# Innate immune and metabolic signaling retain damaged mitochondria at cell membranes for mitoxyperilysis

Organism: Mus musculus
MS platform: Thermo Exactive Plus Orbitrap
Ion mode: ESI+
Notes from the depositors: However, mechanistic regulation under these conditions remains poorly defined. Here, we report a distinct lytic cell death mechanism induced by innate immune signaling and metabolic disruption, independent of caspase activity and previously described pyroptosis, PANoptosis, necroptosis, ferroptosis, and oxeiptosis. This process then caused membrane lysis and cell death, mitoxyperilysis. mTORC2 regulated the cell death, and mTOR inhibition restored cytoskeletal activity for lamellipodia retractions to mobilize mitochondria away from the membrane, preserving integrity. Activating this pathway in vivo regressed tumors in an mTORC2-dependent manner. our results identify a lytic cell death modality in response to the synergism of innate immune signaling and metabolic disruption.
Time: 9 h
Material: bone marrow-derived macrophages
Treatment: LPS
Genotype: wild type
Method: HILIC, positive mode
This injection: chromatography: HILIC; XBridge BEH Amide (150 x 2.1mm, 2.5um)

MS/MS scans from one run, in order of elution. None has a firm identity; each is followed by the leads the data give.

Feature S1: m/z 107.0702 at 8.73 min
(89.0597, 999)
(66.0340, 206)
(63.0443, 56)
[M+H]+ of C4H10O3, probably Diethylene glycol, OCCOCCO. Likely class: Organooxygen compounds. This scan alone may not settle the call. Confidence 0.73.
Candidates for C4H10O3 [M+H]+, with the chance of each: 73% Diethylene glycol, OCCOCCO | 27% other
Peaks: 89.0597 C4H9O2+ (loss of H2O) | 63.0443 C2H7O2+ (loss of C2H4O)

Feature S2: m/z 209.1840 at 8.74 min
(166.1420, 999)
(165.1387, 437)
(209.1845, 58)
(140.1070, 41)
Ion formula C12H22N3+; adduct and structure open. What was isolated is the M+1 isotope of that ion.

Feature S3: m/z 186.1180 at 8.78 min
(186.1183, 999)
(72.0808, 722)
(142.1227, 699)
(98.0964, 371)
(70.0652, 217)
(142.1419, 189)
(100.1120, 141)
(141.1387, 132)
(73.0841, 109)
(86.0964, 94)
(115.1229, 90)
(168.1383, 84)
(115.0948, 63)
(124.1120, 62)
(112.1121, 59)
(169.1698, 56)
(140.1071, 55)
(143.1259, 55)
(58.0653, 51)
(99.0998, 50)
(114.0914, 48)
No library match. Formula: undetermined. Low-mass fragments fit 141.1387 C8H17N2+, 124.1120 C8H14N+, 115.1229 C6H15N2+, 112.1121 C7H14N+.

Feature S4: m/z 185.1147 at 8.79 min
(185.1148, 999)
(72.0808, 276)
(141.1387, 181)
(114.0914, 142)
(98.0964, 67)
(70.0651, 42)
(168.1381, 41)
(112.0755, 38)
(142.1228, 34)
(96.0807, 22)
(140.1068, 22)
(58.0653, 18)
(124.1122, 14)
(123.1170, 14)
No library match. Formula: undetermined. Low-mass fragments fit 140.1068 C8H14NO+, 114.0914 C6H12NO+, 112.0755 C6H10NO+.

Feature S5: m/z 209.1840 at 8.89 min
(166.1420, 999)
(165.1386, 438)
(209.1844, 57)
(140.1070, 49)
Best ion formula, uncertain: C12H22N3+. What was isolated is the M+1 isotope of that ion.

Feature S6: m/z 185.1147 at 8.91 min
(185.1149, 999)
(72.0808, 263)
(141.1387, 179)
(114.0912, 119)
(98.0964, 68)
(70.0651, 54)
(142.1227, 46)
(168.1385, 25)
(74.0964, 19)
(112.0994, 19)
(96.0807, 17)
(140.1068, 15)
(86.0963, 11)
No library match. Formula: undetermined. Low-mass fragments fit 140.1068 C8H14NO+, 114.0912 C6H12NO+, 74.0964 C4H12N+.

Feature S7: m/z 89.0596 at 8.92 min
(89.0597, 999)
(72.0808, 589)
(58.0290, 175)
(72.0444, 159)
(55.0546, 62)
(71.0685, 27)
Ion formula C4H9O2+; adduct and structure open. Possibly formed in the source.

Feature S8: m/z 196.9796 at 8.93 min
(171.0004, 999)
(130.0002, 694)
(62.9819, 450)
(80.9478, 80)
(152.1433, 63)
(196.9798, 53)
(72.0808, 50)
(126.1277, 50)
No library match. Formula: undetermined.

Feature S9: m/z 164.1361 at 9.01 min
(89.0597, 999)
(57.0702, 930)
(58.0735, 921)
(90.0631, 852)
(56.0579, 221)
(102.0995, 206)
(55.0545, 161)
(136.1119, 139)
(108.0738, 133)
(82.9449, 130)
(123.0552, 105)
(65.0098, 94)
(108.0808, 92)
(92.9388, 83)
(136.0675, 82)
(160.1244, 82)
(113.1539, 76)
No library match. Formula: undetermined. Precursor loses C4H8 to 108.0738.

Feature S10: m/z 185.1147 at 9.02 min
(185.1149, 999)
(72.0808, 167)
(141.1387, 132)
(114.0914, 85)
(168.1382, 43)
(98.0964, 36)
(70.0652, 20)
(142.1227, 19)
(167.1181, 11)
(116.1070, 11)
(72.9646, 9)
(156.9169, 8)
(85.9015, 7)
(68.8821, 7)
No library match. Formula: undetermined. Low-mass fragments fit 116.1070 C6H14NO+, 114.0914 C6H12NO+.

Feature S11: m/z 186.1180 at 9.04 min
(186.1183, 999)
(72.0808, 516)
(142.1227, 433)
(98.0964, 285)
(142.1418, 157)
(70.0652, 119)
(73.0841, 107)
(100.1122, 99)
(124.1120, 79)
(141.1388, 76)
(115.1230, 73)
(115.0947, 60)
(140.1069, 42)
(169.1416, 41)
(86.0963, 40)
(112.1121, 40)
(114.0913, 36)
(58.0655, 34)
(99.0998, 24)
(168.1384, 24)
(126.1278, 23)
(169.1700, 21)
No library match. Formula: undetermined. Low-mass fragments fit 141.1388 C8H17N2+, 124.1120 C8H14N+, 115.1230 C6H15N2+, 112.1121 C7H14N+.

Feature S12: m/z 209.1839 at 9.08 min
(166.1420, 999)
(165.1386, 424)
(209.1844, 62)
Ion formula C12H22N3+; adduct and structure open. What was isolated is the M+1 isotope of that ion.

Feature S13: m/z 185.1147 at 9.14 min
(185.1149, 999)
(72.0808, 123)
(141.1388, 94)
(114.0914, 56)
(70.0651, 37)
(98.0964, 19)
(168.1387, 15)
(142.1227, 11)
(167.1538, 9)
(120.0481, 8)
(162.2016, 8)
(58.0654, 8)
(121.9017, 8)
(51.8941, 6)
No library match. Formula: undetermined. Low-mass fragments fit 114.0914 C6H12NO+.

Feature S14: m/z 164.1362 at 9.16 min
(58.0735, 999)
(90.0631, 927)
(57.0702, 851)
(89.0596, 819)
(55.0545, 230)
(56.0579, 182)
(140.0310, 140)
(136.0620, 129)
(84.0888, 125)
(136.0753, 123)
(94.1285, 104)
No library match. Formula: undetermined.

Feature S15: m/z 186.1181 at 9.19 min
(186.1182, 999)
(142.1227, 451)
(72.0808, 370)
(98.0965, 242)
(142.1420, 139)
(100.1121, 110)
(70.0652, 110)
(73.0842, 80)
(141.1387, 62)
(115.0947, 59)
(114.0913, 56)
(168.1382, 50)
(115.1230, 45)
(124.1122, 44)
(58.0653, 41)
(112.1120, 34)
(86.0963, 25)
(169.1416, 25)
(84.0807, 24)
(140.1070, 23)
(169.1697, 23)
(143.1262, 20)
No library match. Formula: undetermined. Low-mass fragments fit 141.1387 C8H17N2+, 124.1122 C8H14N+, 115.1230 C6H15N2+, 112.1120 C7H14N+.

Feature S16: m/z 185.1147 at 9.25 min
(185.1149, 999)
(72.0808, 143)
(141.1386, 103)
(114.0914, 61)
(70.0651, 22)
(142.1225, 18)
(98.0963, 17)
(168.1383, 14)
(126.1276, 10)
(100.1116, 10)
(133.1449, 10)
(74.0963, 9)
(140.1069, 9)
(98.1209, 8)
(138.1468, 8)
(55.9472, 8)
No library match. Formula: undetermined. Low-mass fragments fit 140.1069 C8H14NO+, 133.1449 C5H17N4+, 114.0914 C6H12NO+, 74.0963 C4H12N+.
